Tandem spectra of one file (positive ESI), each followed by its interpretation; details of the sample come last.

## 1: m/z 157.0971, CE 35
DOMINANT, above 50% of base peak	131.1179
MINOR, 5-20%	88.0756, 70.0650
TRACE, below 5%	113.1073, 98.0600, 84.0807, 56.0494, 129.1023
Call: Ion formula C7H13N2O2+; adduct and structure open. Much of the strong signal is not assigned to this ion. RT 6.7 min.

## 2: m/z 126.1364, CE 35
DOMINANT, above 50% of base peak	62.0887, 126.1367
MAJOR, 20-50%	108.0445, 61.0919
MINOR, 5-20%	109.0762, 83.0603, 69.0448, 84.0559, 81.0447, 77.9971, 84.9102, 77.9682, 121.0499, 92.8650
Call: Formula: undetermined. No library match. RT 6.7 min.

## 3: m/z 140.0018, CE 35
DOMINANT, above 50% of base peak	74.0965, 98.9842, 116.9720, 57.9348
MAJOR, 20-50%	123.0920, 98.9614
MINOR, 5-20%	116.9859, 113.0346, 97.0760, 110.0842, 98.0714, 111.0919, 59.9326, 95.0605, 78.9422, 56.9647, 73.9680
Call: Likely inorganic or metal-containing ion. RT 6.7 min.

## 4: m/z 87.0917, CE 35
DOMINANT, above 50% of base peak	87.0916 [precursor]
MINOR, 5-20%	59.0603 [C2H7N2+ loss of C2H4], 70.0649 [C4H8N+ loss of NH3]
TRACE, below 5%	60.0443, 79.9407, 85.0759, 62.9347, 56.9100, 84.8699
Call: Likely formula C4H10N2 ([M+H]+, ion C4H11N2+). RT 6.7 min.
Candidates for C4H10N2 [M+H]+, with the chance of each: Piperazine, C1CNCCN1 22%; 2-methylazetidin-2-amine, CC1(N)CCN1 5%; pyrrolidin-3-amine, NC1CCNC1 4%; not listed 69%

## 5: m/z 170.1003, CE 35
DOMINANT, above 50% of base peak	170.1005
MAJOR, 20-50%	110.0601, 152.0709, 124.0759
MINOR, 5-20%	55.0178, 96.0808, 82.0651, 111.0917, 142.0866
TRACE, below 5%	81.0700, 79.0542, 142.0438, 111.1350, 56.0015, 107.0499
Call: Fragments with one fitting formula: 96.0808 C6H10N+, 82.0651 C5H8N+, 81.0700 C6H9+, 79.0542 C6H7+. Formula: undetermined. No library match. RT 6.8 min.

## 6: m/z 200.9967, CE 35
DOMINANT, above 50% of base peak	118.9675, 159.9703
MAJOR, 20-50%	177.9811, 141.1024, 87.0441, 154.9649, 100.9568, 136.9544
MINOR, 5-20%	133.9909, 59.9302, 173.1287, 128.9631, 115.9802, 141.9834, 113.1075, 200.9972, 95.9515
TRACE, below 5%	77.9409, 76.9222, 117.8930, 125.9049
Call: Likely inorganic or metal-containing ion. RT 6.8 min.

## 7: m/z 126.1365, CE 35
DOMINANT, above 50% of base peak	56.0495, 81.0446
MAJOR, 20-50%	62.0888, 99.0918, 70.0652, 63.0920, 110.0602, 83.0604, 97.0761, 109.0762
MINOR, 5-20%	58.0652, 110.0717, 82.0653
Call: Formula: undetermined. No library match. RT 6.8 min.

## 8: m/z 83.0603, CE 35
DOMINANT, above 50% of base peak	83.0604 [precursor]
MINOR, 5-20%	56.0495 [C3H6N+ loss of HCN]
TRACE, below 5%	75.9895, 51.9704
Call: Likely formula C4H6N2 ([M+H]+, ion C4H7N2+). RT 6.8 min.
Candidates for C4H6N2 [M+H]+, with the chance of each: Fomepizole, Cc1cn[nH]c1 41%; 1-Methylimidazole, Cn1ccnc1 14%; 4-methylimidazole, Cc1cnc[nH]1 5%; not listed 40%

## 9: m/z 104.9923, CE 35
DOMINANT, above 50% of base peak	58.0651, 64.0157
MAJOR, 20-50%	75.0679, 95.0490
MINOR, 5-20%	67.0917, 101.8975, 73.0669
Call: Formula: undetermined. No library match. RT 6.8 min.

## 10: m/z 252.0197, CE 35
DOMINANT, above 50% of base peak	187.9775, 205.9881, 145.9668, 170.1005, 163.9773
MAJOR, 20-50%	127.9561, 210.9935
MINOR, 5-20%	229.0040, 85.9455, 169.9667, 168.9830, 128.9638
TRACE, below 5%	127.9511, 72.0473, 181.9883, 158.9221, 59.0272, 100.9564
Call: Likely inorganic or metal-containing ion. RT 6.8 min.

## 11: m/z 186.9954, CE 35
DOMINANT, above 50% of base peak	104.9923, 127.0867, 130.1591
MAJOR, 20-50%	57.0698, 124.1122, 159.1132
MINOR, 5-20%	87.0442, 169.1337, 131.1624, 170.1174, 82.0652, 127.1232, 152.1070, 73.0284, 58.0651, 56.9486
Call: Formula: undetermined. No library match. RT 6.8 min.

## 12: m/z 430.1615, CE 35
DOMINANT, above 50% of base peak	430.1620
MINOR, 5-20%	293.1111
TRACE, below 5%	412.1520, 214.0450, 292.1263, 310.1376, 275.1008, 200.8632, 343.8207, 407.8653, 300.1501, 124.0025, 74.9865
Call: Precursor loses H2O to 412.1520. Candidate ion formulas, none certain: C16H29N3NaO7S+, score 0.85. Top candidate: [M+Na]+ of C16H29N3O7S. Under C16H29N3NaO7S+: fragment formulas: 412.1520 C16H27N3NaO6S+, 310.1376 C12H21N3NaO5+, 293.1111 C12H18N2NaO5+, 292.1263 C12H19N3NaO4+. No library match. RT 6.8 min.

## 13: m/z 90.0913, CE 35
DOMINANT, above 50% of base peak	72.0807 [C4H10N+ loss of H2O], 90.0913 [precursor]
MINOR, 5-20%	70.0651
TRACE, below 5%	57.0573, 73.0283, 56.0495
Call: [M+H]+ of C4H11NO; a weak lead is Dimethylethanolamine, CN(C)CCO or something close to it. RT 6.8 min.
Candidates for C4H11NO [M+H]+, with the chance of each: Dimethylethanolamine, CN(C)CCO 45%; not listed 55%

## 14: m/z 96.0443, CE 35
DOMINANT, above 50% of base peak	96.0443 [precursor]
MINOR, 5-20%	68.0494 [C4H6N+ loss of CO]
TRACE, below 5%	78.0337 [C5H4N+ loss of H2O], 69.0447, 81.0574, 57.0315
Call: Likely formula C5H5NO ([M+H]+, ion C5H6NO+). This scan alone may not settle the call. RT 6.8 min.
Candidates for C5H5NO [M+H]+, with the chance of each: 3-hydroxypyridine, Oc1cccnc1 21%; 4-Pyridinol, O=c1cc[nH]cc1 5%; 2-Pyridone, O=c1cccc[nH]1 3%; not listed 71%

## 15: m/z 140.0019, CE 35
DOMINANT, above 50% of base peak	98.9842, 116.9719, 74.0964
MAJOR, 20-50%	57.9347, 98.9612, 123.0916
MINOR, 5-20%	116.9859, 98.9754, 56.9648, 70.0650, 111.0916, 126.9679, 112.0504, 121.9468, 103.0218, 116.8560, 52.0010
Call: Likely inorganic or metal-containing ion. RT 6.8 min.

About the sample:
Organism or sample type: Homo sapiens
MS platform: Thermo Orbitrap Fusion Lumos Tribrid
Clinical group: leukemia
Method: HILIC positive mode
Material: pre-infusion CD19 CAR-T cells
Run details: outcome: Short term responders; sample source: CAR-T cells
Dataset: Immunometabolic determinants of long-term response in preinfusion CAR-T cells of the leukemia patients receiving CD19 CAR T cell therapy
